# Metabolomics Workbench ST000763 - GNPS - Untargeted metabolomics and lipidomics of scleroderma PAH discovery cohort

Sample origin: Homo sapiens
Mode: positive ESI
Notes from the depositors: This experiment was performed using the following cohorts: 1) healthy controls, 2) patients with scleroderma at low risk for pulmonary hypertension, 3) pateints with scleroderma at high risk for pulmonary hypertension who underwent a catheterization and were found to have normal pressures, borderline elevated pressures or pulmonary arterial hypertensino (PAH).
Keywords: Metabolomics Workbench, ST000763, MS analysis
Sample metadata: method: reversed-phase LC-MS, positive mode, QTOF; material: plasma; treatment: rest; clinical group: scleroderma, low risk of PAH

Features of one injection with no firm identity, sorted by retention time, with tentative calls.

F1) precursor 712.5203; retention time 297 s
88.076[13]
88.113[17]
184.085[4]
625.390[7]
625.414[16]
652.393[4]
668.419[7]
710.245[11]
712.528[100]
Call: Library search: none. No confident formula. Small ions: 88.113 C5H14N+, 88.076 C4H10NO+.

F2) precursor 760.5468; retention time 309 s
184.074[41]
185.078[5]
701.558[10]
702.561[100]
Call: Best ion formula, uncertain: C41H79NO9P+.

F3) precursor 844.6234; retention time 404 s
184.073[18] C5H15NO4P+
761.585[8] C46H82O6P+
786.597[100] C48H83O6P+•
844.623[57] C50H87NO7P+ precursor
Call: Best ion formula, uncertain: C50H87NO7P+. This ion alone may not settle the call.

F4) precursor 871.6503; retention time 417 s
184.074[20]
185.073[3]
784.589[3] C44H83NO8P+
788.598[10]
812.617[7]
813.619[80]
871.657[100] C46H93N2NaO9P+ precursor
Call: Best ion formula, uncertain: C46H93N2NaO9P+. This ion alone may not settle the call.

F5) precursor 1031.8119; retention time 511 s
282.279[55] C18H36NO+
310.310[20] C20H40NO+
578.520[6]
607.507[8]
635.537[27]
746.508[12]
774.548[3]
936.557[5]
1014.790[100] C61H109NO8P+
1031.807[46] C61H112N2O8P+ precursor
Call: Best ion formula, uncertain: C61H112N2O8P+. This ion alone may not settle the call.

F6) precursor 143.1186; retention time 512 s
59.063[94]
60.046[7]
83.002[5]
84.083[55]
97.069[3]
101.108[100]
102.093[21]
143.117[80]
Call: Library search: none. No confident formula. Mass differences fit C2H2O to 101.108. Small ions: 101.108 C5H13N2+.

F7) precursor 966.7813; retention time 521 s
184.072[8] C9H12O4+•
282.277[10]
587.535[4]
879.710[6] C52H98NO7P+•
881.620[4]
881.712[3] C56H98O5P+
907.742[6] C54H102NO7P+•
908.754[5] C54H103NO7P+
935.622[3]
966.795[100] C57H109NO8P+ precursor
Call: Best ion formula, uncertain: C57H109NO8P+. This ion alone may not settle the call.

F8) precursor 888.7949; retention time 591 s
88.077[26]
88.114[100]
339.289[7] C21H39O3+
573.490[9] C37H65O4+
575.504[59] C37H67O4+
577.517[40] C37H69O4+
589.483[10] C37H65O5+
601.519[98] C39H69O4+
603.532[79] C39H71O4+
871.735[20]
Call: Composition C56H106NO6+; not identified further. Class: Glycerolipids.

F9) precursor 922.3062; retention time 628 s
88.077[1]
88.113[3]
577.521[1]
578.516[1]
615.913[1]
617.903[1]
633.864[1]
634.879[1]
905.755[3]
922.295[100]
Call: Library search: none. No confident formula. Small ions: 88.113 C5H14N+, 88.077 C4H10NO+.

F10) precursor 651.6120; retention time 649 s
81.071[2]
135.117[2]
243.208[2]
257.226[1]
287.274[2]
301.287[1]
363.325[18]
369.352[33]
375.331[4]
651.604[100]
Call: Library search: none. No confident formula. Small ions: 135.117 C10H15+, 81.071 C6H9+.

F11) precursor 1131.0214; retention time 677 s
522.359[3]
551.501[3]
575.503[5]
577.519[14]
603.534[3]
829.731[4] C53H97O6+
831.742[13] C53H99O6+
857.760[21] C55H101O6+
1113.998[6] C71H133O8+
1131.022[100] C71H136NO8+ precursor
Call: Ion C71H136NO8+, likely [M+NH4]+ of C71H132O8; structure open. Class: Glycerolipids.

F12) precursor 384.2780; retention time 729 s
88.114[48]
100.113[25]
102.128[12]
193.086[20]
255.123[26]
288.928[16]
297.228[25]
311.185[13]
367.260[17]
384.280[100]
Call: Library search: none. No confident formula. Small ions: 102.128 C6H16N+.

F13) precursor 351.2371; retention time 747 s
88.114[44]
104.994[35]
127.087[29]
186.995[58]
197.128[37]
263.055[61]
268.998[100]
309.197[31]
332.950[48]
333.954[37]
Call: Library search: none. No confident formula.

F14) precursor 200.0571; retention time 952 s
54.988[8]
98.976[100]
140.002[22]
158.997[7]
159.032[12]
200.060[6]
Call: Likely calcium adduct ion: CaC7H14NO3+.
